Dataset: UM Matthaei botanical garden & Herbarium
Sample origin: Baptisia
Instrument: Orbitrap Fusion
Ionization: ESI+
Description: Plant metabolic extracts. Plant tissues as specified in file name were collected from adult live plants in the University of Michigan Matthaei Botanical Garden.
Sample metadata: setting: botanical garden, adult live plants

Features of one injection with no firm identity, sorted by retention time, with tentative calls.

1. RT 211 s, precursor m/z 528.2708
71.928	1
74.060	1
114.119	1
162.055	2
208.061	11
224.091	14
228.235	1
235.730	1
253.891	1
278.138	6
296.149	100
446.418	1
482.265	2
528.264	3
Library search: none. Candidate ion formulas, none certain: C28H38N3O7+ (78% of fragment height). Top candidate: [M+H]+ of C28H37N3O7.

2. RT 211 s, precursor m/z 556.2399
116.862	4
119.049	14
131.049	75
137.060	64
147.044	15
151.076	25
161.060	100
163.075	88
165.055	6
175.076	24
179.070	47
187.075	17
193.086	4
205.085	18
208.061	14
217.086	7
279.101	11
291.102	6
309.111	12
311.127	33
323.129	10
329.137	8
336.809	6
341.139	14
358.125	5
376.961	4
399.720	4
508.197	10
Tentatively COc1cc(C(OC2OC(CO)C(O)C(O)C2O)C(CO)Oc2ccc(C=CCO)cc2OC)ccc1O or a related isomer (C26H34O12, [M+NH4]+). (p = 0.53).
Chance of each structure for C26H34O12 [M+NH4]+: Citrusin A, COc1cc(C=CCO)ccc1OC(CO)C(O)c1ccc(OC2OC(CO)C(O)C(O)C2O)c(OC)c1 (30%); COc1ccc(C(OC2OC(CO)C(O)C(O)C2O)C(CO)Oc2ccc(C=CCO)cc2OC)cc1O (13%); COc1cc(C(OC2OC(CO)C(O)C(O)C2O)C(CO)Oc2ccc(C=CCO)cc2OC)ccc1O (11%); COc1cc(C(O)C(CO)Oc2ccc(C=CCOC3OC(CO)C(O)C(O)C3O)cc2OC)ccc1O (7%); COc1cc(C(O)C(COC2OC(CO)C(O)C(O)C2O)Oc2ccc(C=CCO)cc2OC)ccc1O (7%); something else (32%)

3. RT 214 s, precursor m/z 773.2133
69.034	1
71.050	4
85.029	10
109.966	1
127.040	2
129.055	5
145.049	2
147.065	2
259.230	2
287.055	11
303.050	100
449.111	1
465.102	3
C33H41O21+; most likely C33H40O21 as [M+H]+. No structure assigned. Class: Flavonoids. (p = 0.98).
Chance of each structure for C33H40O21 [M+H]+: CC1OC(OC2C(Oc3c(-c4ccc(O)c(O)c4)oc4cc(OC5OC(CO)C(O)C(O)C5O)cc(O)c4c3=O)OC(CO)C(O)C2O)C(O)C(O)C1O (8%); CC1OC(OCC2OC(Oc3c(-c4ccc(O)cc4)oc4cc(O)c(OC5OC(CO)C(O)C(O)C5O)c(O)c4c3=O)C(O)C(O)C2O)C(O)C(O)C1O (4%); CC1OC(OCC2OC(Oc3cc(O)c4c(=O)c(OC5OC(CO)C(O)C(O)C5O)c(-c5ccc(O)c(O)c5)oc4c3)C(O)C(O)C2O)C(O)C(O)C1O (3%); something else (85%)

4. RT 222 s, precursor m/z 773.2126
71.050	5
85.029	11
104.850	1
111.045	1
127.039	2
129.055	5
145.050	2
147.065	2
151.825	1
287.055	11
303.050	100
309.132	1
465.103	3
C33H41O21+; most likely C33H40O21 as [M+H]+. No structure assigned. Class: Flavonoids. (p = 0.98).
Chance of each structure for C33H40O21 [M+H]+: CC1OC(OC2C(Oc3c(-c4ccc(O)c(O)c4)oc4cc(OC5OC(CO)C(O)C(O)C5O)cc(O)c4c3=O)OC(CO)C(O)C2O)C(O)C(O)C1O (8%); CC1OC(OCC2OC(Oc3c(-c4ccc(O)cc4)oc4cc(O)c(OC5OC(CO)C(O)C(O)C5O)c(O)c4c3=O)C(O)C(O)C2O)C(O)C(O)C1O (4%); CC1OC(OCC2OC(Oc3cc(O)c4c(=O)c(OC5OC(CO)C(O)C(O)C5O)c(-c5ccc(O)c(O)c5)oc4c3)C(O)C(O)C2O)C(O)C(O)C1O (3%); something else (85%)

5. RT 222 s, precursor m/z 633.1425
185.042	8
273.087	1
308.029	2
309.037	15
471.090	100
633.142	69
[M+Na]+ of C27H30O16; probably kaempferol 3,7-di-O-glucoside, O=c1c(OC2OC(CO)C(O)C(O)C2O)c(-c2ccc(O)cc2)oc2cc(OC3OC(CO)C(O)C(O)C3O)cc(O)c12 or a near isomer. Class: Flavonoids. (p = 0.76).
Chance of each structure for C27H30O16 [M+Na]+: kaempferol 3,7-di-O-glucoside, O=c1c(OC2OC(CO)C(O)C(O)C2O)c(-c2ccc(O)cc2)oc2cc(OC3OC(CO)C(O)C(O)C3O)cc(O)c12 (15%); Cyanidin-3,5-di-O-glucoside, [O-]c1cc(-c2[o+]c3cc(O)cc(OC4OC(CO)C(O)C(O)C4O)c3cc2OC2OC(CO)C(O)C(O)C2O)ccc1O (10%); something else (75%)

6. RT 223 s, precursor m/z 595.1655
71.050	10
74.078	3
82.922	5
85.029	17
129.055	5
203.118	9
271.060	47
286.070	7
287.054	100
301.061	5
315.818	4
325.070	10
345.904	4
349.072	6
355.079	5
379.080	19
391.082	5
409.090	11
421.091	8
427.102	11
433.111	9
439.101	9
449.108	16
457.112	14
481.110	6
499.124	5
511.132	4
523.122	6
Ion formula C27H31O15+; adduct and structure open. A better scan would help confirm this.

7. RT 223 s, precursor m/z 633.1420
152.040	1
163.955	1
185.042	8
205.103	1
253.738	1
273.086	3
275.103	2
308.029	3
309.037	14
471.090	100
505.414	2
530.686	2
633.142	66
[M+Na]+ of C27H30O16; probably kaempferol 3,7-di-O-glucoside, O=c1c(OC2OC(CO)C(O)C(O)C2O)c(-c2ccc(O)cc2)oc2cc(OC3OC(CO)C(O)C(O)C3O)cc(O)c12 or a near isomer. Class: Flavonoids. (p = 0.76).
Chance of each structure for C27H30O16 [M+Na]+: kaempferol 3,7-di-O-glucoside, O=c1c(OC2OC(CO)C(O)C(O)C2O)c(-c2ccc(O)cc2)oc2cc(OC3OC(CO)C(O)C(O)C3O)cc(O)c12 (15%); Cyanidin-3,5-di-O-glucoside, [O-]c1cc(-c2[o+]c3cc(O)cc(OC4OC(CO)C(O)C(O)C4O)c3cc2OC2OC(CO)C(O)C(O)C2O)ccc1O (10%); something else (75%)

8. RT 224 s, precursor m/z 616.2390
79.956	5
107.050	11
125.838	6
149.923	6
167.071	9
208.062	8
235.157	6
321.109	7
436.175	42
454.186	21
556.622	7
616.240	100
Ion formula probably C31H38NO12+. (p = 0.61)

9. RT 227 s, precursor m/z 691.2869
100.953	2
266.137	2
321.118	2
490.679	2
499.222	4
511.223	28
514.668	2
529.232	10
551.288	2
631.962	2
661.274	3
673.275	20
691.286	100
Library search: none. Candidate ion formulas, none certain: C37H43N2O11+ (76% of fragment height). Mass differences fit H2O to 673.275, C6H12O6 to 511.223.

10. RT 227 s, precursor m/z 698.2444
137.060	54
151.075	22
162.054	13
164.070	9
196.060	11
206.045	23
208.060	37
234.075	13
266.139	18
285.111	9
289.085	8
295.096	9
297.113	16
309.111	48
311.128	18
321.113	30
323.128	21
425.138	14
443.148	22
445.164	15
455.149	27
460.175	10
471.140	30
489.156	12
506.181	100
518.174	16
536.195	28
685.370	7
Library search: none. No confident formula.

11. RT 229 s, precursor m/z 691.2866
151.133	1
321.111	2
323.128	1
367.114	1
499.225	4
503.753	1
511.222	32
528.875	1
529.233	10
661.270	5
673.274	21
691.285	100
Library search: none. Candidate ion formulas, none certain: C37H43N2O11+ (72% of fragment height). Top candidate: [M+H]+ of C37H42N2O11. Mass differences fit C6H10O5 to 529.233, C6H12O6 to 511.222.

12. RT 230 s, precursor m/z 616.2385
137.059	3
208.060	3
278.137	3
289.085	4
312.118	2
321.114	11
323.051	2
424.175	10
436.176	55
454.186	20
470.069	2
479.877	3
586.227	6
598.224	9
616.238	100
Ion formula probably C31H38NO12+. (p = 0.83)

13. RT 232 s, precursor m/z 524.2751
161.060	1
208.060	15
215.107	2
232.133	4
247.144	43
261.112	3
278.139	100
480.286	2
Ion formula probably C29H38N3O6+. (p = 0.80)

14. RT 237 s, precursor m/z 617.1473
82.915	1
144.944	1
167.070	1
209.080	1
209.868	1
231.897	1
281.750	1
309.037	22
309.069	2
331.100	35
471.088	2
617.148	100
Tentatively Kaempferol-7-O-neohesperidoside, CC1OC(OC2C(Oc3cc(O)c4c(=O)c(O)c(-c5ccc(O)cc5)oc4c3)OC(CO)C(O)C2O)C(O)C(O)C1O or a related isomer (C27H30O15, [M+Na]+). (p = 0.52).
Chance of each structure for C27H30O15 [M+Na]+: Kaempferol-7-O-neohesperidoside, CC1OC(OC2C(Oc3cc(O)c4c(=O)c(O)c(-c5ccc(O)cc5)oc4c3)OC(CO)C(O)C2O)C(O)C(O)C1O (10%); something else (90%)

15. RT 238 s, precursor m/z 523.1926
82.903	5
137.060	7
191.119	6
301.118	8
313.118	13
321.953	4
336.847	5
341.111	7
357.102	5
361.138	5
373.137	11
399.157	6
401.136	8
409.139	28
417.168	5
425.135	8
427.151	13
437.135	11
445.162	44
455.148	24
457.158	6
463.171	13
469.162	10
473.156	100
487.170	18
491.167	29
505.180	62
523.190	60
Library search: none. Candidate ion formulas, none certain: C24H31N2O11+ (91% of fragment height). Mass differences fit CH4O to 491.167, C2H4O2 to 463.171. Small ions: 137.060 C8H9O2+.

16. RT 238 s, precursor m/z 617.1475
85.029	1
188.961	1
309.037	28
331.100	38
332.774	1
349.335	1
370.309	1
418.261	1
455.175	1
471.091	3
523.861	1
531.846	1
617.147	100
Tentatively Kaempferol-7-O-neohesperidoside, CC1OC(OC2C(Oc3cc(O)c4c(=O)c(O)c(-c5ccc(O)cc5)oc4c3)OC(CO)C(O)C2O)C(O)C(O)C1O or a related isomer (C27H30O15, [M+Na]+). (p = 0.52).
Chance of each structure for C27H30O15 [M+Na]+: Kaempferol-7-O-neohesperidoside, CC1OC(OC2C(Oc3cc(O)c4c(=O)c(O)c(-c5ccc(O)cc5)oc4c3)OC(CO)C(O)C2O)C(O)C(O)C1O (10%); something else (90%)

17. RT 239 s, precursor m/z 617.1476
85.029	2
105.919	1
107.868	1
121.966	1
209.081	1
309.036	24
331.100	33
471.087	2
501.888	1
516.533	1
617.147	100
Tentatively Kaempferol-7-O-neohesperidoside, CC1OC(OC2C(Oc3cc(O)c4c(=O)c(O)c(-c5ccc(O)cc5)oc4c3)OC(CO)C(O)C2O)C(O)C(O)C1O or a related isomer (C27H30O15, [M+Na]+). (p = 0.52).
Chance of each structure for C27H30O15 [M+Na]+: Kaempferol-7-O-neohesperidoside, CC1OC(OC2C(Oc3cc(O)c4c(=O)c(O)c(-c5ccc(O)cc5)oc4c3)OC(CO)C(O)C2O)C(O)C(O)C1O (10%); something else (90%)

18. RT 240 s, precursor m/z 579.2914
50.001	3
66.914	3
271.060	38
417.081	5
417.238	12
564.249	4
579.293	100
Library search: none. Candidate ion formulas, none certain: C29H43N2O10+ (56% of fragment height). Mass differences fit C6H10O5 to 417.238.

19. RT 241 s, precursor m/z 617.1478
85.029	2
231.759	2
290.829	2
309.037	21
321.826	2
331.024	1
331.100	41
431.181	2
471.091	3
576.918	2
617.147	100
Tentatively Kaempferol-7-O-neohesperidoside, CC1OC(OC2C(Oc3cc(O)c4c(=O)c(O)c(-c5ccc(O)cc5)oc4c3)OC(CO)C(O)C2O)C(O)C(O)C1O or a related isomer (C27H30O15, [M+Na]+). (p = 0.52).
Chance of each structure for C27H30O15 [M+Na]+: Kaempferol-7-O-neohesperidoside, CC1OC(OC2C(Oc3cc(O)c4c(=O)c(O)c(-c5ccc(O)cc5)oc4c3)OC(CO)C(O)C2O)C(O)C(O)C1O (10%); something else (90%)
